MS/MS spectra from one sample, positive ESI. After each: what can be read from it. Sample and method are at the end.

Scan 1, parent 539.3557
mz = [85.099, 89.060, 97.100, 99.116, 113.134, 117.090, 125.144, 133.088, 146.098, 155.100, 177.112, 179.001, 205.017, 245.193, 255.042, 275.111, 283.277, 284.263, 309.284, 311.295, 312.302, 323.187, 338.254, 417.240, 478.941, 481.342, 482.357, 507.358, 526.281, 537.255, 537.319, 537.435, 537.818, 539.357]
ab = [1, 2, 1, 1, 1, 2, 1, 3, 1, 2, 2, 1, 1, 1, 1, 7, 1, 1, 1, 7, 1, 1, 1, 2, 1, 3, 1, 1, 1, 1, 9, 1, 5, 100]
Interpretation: Small ions: 99.116 C7H15+, 97.100 C7H13+, 89.060 C4H9O2+. Often a marker: 89.060 (polyethylene glycol unit); isomers are possible. RT = 7.5 min

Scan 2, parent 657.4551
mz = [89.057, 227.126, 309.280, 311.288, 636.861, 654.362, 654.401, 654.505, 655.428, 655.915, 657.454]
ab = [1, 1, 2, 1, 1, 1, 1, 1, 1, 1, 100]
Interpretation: The ion is C34H66NaO10+. A better scan would help confirm this. RT = 7.5 min

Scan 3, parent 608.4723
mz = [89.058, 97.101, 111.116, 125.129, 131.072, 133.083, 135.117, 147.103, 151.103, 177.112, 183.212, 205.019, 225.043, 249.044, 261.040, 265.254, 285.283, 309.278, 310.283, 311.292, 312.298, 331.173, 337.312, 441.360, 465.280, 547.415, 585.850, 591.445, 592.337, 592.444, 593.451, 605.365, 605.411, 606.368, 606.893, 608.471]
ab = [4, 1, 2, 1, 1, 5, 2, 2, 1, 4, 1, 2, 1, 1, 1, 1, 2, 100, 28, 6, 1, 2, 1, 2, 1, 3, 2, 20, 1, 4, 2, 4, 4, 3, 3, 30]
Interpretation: Ion C32H66NO9+, likely [M+NH4]+ of C32H62O9; structure open. Another ion of the same compound would help confirm this. RT = 7.5 min.
Annotated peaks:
608.471: C32H66NO9+ precursor
591.445: C32H63O9+ loss of NH3
311.292: C20H39O2+
309.278: C20H37O2+

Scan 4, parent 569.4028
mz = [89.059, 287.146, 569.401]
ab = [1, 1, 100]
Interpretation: Ion formula probably C30H58NaO8+. A better scan would help confirm this. RT = 7.5 min.
Annotated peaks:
569.401: C30H58NaO8+ precursor
287.146: C12H24NaO6+
Structure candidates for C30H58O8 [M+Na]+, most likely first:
CCCCCCCCC=CCCCCCCCC(=O)OCCOCCOCCOCCOCCOCCO 0.25
not listed 0.75

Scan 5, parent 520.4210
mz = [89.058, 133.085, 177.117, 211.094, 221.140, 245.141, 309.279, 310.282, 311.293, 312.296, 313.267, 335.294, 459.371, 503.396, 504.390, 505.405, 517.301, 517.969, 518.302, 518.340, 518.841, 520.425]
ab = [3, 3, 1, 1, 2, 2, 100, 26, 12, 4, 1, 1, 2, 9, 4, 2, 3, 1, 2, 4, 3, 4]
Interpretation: Ion C28H58NO7+, likely [M+NH4]+ of C28H54O7; structure open. Much of the strong signal is not assigned to this ion. RT = 7.5 min

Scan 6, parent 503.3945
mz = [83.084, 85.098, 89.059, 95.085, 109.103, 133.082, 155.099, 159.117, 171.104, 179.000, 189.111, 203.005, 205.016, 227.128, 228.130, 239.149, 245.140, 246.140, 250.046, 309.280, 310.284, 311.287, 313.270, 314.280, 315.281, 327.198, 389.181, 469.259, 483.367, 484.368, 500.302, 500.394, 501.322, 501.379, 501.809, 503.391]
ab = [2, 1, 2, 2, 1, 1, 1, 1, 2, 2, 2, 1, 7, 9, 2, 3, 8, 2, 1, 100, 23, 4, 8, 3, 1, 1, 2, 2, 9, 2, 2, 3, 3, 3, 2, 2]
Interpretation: Ion formula probably C28H55O7+. Another ion of the same compound would help confirm this. RT = 7.6 min

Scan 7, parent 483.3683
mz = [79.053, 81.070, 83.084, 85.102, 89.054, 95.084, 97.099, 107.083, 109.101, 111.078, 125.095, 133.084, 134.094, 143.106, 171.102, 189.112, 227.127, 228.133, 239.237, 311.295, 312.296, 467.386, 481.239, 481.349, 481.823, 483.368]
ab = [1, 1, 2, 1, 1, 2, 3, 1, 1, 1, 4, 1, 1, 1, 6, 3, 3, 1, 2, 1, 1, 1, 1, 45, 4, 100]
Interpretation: Ion formula probably C28H51O6+. A better scan would help confirm this. RT = 7.6 min

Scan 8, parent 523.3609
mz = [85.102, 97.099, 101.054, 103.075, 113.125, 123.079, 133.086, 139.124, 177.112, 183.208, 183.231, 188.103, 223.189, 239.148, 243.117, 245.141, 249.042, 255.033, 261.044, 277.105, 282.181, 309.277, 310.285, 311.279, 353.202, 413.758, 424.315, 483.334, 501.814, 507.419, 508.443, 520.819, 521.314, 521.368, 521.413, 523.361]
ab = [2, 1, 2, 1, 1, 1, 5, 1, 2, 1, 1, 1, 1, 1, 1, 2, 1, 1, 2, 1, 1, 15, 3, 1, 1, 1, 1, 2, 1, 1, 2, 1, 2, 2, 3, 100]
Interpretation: Ion formula probably C28H52NaO7+. A better scan would help confirm this. RT = 7.6 min.
Annotated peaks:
523.361: C28H52NaO7+ precursor
309.277: C20H37O2+
239.148: C10H23O6+
123.079: C8H11O+
103.075: C5H11O2+

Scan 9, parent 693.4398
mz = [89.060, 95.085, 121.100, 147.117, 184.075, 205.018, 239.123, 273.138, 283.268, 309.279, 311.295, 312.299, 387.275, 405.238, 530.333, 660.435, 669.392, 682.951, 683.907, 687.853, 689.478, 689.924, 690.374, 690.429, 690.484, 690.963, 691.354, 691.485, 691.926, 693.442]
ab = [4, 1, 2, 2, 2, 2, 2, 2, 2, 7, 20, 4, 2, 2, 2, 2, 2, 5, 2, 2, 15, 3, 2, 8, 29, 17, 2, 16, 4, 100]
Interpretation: Small ions: 121.100 C9H13+, 95.085 C7H11+, 89.060 C4H9O2+. RT = 7.6 min

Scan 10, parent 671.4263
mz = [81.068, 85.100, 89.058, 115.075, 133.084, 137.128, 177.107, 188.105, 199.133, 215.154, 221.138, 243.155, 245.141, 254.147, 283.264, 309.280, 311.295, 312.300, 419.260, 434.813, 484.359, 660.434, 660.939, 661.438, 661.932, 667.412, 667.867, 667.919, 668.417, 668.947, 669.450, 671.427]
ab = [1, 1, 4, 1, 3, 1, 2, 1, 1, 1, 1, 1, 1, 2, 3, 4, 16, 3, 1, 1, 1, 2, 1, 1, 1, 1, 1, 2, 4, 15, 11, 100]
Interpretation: Small ions: 115.075 C6H11O2+, 85.100 C6H13+. RT = 7.6 min

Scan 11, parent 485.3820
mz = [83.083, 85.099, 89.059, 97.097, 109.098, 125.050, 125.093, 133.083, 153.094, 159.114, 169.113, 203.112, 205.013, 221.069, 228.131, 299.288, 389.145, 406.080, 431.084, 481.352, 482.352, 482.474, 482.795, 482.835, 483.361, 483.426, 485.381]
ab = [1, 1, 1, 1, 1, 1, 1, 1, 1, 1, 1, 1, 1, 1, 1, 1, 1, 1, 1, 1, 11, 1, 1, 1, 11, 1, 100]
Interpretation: Ion formula probably C26H54NaO6+. A better scan would help confirm this. RT = 7.6 min

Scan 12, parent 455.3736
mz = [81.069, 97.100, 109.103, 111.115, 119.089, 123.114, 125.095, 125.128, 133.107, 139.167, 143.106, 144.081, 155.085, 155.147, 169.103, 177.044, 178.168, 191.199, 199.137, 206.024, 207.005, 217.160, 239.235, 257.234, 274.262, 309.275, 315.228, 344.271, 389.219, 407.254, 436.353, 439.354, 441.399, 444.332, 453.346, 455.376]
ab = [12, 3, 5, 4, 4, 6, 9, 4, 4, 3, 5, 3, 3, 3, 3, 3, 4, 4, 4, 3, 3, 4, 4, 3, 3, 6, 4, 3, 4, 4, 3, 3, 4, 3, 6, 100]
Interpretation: Small ions: 155.085 C12H11+, 144.081 C10H10N+, 143.106 C8H15O2+, 81.069 C6H9+. RT = 7.7 min

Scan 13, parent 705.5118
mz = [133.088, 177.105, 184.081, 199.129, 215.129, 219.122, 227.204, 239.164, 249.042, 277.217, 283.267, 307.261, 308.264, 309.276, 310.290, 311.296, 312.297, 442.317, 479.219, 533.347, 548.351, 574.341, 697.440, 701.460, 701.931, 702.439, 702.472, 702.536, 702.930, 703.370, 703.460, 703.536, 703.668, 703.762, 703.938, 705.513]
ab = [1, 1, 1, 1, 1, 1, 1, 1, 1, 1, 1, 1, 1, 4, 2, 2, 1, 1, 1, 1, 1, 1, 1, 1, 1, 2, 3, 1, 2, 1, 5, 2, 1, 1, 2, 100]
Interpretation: Ion formula probably C36H74NaO11+. Another ion of the same compound would help confirm this. RT = 7.7 min

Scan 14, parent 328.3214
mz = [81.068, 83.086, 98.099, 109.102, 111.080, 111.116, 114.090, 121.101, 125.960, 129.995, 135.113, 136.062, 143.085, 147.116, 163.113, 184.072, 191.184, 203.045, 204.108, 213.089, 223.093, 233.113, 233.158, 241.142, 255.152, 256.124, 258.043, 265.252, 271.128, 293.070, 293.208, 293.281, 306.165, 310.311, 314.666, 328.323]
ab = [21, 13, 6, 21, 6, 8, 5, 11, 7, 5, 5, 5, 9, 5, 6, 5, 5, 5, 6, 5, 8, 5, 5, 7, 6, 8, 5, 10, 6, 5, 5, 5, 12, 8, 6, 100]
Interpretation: Small ions: 121.101 C9H13+, 111.116 C8H15+, 111.080 C7H11O+. RT = 7.7 min

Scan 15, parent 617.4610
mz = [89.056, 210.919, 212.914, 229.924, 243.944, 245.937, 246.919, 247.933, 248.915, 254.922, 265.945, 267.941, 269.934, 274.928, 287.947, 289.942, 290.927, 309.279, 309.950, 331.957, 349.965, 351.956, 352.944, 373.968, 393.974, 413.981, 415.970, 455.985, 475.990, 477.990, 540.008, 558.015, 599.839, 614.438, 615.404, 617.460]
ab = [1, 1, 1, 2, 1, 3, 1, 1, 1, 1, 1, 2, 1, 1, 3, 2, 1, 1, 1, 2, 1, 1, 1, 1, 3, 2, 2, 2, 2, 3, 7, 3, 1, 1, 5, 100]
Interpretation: Ion formula probably C32H66NaO9+. Another ion of the same compound would help confirm this. RT = 7.7 min

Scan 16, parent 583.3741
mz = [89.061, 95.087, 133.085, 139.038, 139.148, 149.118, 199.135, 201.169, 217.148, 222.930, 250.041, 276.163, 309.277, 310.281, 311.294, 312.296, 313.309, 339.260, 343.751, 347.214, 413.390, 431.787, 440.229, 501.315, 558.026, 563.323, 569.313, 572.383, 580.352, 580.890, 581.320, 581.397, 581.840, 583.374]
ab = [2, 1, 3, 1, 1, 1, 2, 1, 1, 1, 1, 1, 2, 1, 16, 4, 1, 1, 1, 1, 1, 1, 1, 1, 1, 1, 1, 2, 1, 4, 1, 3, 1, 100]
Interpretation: Small ions: 139.038 C7H7O3+, 133.085 C6H13O3+. Often a marker: 133.085 (polyethylene glycol unit); isomers are possible. RT = 7.7 min
